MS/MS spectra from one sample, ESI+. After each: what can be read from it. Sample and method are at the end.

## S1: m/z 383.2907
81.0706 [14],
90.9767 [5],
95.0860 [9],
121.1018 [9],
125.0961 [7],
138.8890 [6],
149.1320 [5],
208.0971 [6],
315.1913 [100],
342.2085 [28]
Low-mass fragments fit 125.0961 C8H13O+, 121.1018 C9H13+, 95.0860 C7H11+, 81.0706 C6H9+. No formula scored well. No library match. It comes off at 9.7 min.

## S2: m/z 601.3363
81.0706 [5] [C6H9+],
83.0862 [4],
85.1018 [7] [C6H13+],
95.0862 [8] [C7H11+],
97.1018 [4] [C7H13+],
98.9848 [10] [H4O4P+],
109.1015 [5] [C8H13+],
155.0107 [24] [C3H8O5P+],
341.3055 [100] [C21H41O3+],
421.2719 [3]
Probably LPI 18:0, C27H53O12P, as [M+H]+. (p = 0.76). It comes off at 9.8 min.

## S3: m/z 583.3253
81.0705 [10] [C6H9+],
83.0863 [5] [C6H11+],
85.1020 [8] [C6H13+],
95.0862 [12] [C7H11+],
97.1017 [8] [C7H13+],
98.9847 [29] [H4O4P+],
109.1016 [12] [C8H13+],
155.0106 [100] [C3H8O5P+],
267.2684 [5] [C18H35O+],
341.3054 [77] [C21H41O3+]
Probably LPI 18:0, C27H53O12P, as [M+H-H2O]+. (p = 0.80). It comes off at 9.8 min.

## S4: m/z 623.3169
95.0864 [10] [C7H11+],
155.0112 [13],
176.9934 [14] [C3H7NaO5P+],
203.0532 [25] [C6H12NaO6+],
265.0082 [27] [C6H11NaO8P+],
283.0192 [65] [C6H13NaO9P+],
341.3054 [58] [C21H41O3+],
443.2538 [73] [C21H41NaO6P+ loss of C6H12O6],
461.2643 [11] [C21H43NaO7P+ loss of C6H10O5],
623.3168 [100] [C27H53NaO12P+ (precursor)]
Tentatively the lipid LPI 18:0 (C27H53O12P, [M+Na]+). (p = 0.68). It comes off at 9.8 min.

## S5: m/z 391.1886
145.1015 [7] [C11H13+],
149.0236 [100] [C8H5O3+],
159.1171 [3],
167.0341 [12] [C8H7O4+],
199.1487 [3],
309.2581 [14],
337.2538 [6],
355.2635 [13],
373.2745 [6],
391.1886 [94] [C23H28NaO4+ (precursor)]
Tentative composition C23H28NaO4+. This ion alone may not settle the call. (p = 0.73). It comes off at 10.0 min.

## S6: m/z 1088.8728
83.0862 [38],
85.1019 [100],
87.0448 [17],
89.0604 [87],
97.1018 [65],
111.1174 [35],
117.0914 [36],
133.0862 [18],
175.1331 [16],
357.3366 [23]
Low-mass fragments fit 133.0862 C6H13O3+, 117.0914 C6H13O2+, 111.1174 C8H15+, 97.1018 C7H13+, 89.0604 C4H9O2+, 87.0448 C4H7O2+, 85.1019 C6H13+, 83.0862 C6H11+. No formula scored well. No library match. It comes off at 10.1 min.

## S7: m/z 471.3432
149.0963 [15] [C10H13O+],
151.1119 [7] [C10H15O+],
176.1073 [19] [C11H14NO+],
178.1229 [40] [C11H16NO+],
204.1022 [8] [C12H14NO2+],
222.1128 [16] [C12H16NO3+],
250.1077 [100] [C13H16NO4+],
268.1182 [43],
324.1808 [20],
380.2433 [9]
Tentative composition C25H47N2O6+. This ion alone may not settle the call. (p = 0.55). It comes off at 10.1 min.

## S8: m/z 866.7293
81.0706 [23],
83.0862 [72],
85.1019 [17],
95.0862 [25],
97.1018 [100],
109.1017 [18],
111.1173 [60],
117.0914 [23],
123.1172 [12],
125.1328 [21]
Low-mass fragments fit 125.1328 C9H17+, 123.1172 C9H15+, 117.0914 C6H13O2+, 111.1173 C8H15+, 109.1017 C8H13+, 97.1018 C7H13+, 95.0862 C7H11+, 85.1019 C6H13+, 83.0862 C6H11+, 81.0706 C6H9+. No formula scored well. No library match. It comes off at 10.1 min.

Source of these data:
Organism or sample type: Mus musculus
Instrument: Q Exactive
Study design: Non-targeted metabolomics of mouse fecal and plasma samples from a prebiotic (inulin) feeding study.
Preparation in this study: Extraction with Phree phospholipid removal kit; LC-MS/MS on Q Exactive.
Sample metadata: treatment: inulin prebiotic; extract: Phree phospholipid removal kit; material: plasma
Dataset: Plasma and Fecal Samples
